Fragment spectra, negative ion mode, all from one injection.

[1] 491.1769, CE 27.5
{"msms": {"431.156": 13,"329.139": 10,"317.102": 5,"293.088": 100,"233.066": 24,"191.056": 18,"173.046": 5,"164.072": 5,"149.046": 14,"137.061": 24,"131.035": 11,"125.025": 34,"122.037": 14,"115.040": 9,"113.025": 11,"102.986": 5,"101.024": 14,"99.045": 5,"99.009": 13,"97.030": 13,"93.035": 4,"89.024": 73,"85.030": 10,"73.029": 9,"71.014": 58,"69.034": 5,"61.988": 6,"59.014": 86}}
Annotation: Tentatively OCCc1ccc(OC2OC(COC3OCC(O)(CO)C3O)C(O)C(O)C2O)cc1 or a related isomer (C19H28O11, [M+CH3COO]-).
Structure candidates for C19H28O11 [M+CH3COO]-, most likely first: OCCc1ccc(OC2OC(COC3OCC(O)(CO)C3O)C(O)C(O)C2O)cc1, p=0.18 | none of these, p=0.82
Annotated peaks: 431.156 = C19H27O11- | 329.139 = C19H21O5- | 293.088 = C11H17O9- | 233.066 = C9H13O7- | 191.056 = C7H11O6- | 173.046 = C7H9O5- | 149.046 = C5H9O5- | 137.061 = C8H9O2- | 131.035 = C5H7O4- | 125.025 = C6H5O3- | 122.037 = C7H6O2-• | 115.040 = C5H7O3- | 113.025 = C5H5O3- | 101.024 = C4H5O3- | 99.045 = C5H7O2- | 99.009 = C4H3O3- | 97.030 = C5H5O2- | 93.035 = C6H5O- | 89.024 = C3H5O3- | 85.030 = C4H5O2- | 73.029 = C3H5O2- | 71.014 = C3H3O2- | 69.034 = C4H5O- | 59.014 = C2H3O2-

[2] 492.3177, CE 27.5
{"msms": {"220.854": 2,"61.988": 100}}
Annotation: Formula candidates: C24H46NO9- 0.67.

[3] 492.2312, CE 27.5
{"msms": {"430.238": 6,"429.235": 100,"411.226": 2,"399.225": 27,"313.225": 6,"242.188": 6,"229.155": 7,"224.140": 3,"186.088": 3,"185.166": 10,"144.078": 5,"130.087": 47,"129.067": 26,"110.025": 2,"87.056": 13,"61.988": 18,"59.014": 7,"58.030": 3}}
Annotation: Fragments with one fitting formula: 144.078 C5H10N3O2-, 130.087 C6H12NO2-, 129.067 C5H9N2O2-, 87.056 C3H7N2O-, 59.014 C2H3O2-. Formula candidates: C19H34N5O10- 0.45.

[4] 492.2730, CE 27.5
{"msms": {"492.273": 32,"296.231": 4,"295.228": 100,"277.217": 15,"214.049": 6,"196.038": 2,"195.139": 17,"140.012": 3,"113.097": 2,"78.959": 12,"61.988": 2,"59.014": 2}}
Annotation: A weak lead: LPE 18:2;O, C23H44NO8P, [M-H]-.
Annotated peaks: 492.273 = C23H43NO8P- precursor | 295.228 = C18H31O3- | 277.217 = C18H29O2- | 214.049 = C5H13NO6P- | 195.139 = C12H19O2- | 78.959 = O3P-

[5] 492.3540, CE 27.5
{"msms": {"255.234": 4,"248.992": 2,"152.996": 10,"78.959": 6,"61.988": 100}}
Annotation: Formula candidates: C25H50NO8- 0.34.

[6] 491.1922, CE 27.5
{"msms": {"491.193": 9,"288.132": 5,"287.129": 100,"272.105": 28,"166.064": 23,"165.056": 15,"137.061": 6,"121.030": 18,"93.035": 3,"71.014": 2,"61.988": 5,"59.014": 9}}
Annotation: Ion C25H31O10-, likely [M-H]- of C25H32O10; structure open. Class: Stilbenes.
Annotated peaks: 491.193 = C25H31O10- precursor | 287.129 = C17H19O4- | 272.105 = C16H16O4-• | 166.064 = C9H10O3-• | 165.056 = C9H9O3- | 137.061 = C8H9O2- | 121.030 = C7H5O2- | 59.014 = C2H3O2-

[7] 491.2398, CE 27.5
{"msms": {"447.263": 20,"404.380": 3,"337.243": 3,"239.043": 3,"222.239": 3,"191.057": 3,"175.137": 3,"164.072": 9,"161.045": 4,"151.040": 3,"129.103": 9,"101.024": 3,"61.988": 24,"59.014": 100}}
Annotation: Formula candidates: C25H35N2O8- 0.74. Under C25H35N2O8-: fragments: 164.072 C9H10NO2-, 129.103 C6H13N2O-, 59.014 C2H3O2-.

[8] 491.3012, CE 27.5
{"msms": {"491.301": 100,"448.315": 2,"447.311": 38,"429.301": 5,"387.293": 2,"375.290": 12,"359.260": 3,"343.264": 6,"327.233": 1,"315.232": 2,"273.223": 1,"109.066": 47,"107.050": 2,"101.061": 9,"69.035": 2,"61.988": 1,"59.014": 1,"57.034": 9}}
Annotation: Ion C28H43O7-, likely [M-H]- of C28H44O7; structure open.
Annotated peaks: 491.301 = C28H43O7- precursor | 447.311 = C27H43O5- | 429.301 = C27H41O4- | 375.290 = C24H39O3- | 359.260 = C23H35O3- | 343.264 = C23H35O2- | 109.066 = C7H9O- | 107.050 = C7H7O- | 101.061 = C5H9O2- | 57.034 = C3H5O-

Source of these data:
Species named by the depositors: Stemona japonica
Mass spectrometer: Q Exactive
Study: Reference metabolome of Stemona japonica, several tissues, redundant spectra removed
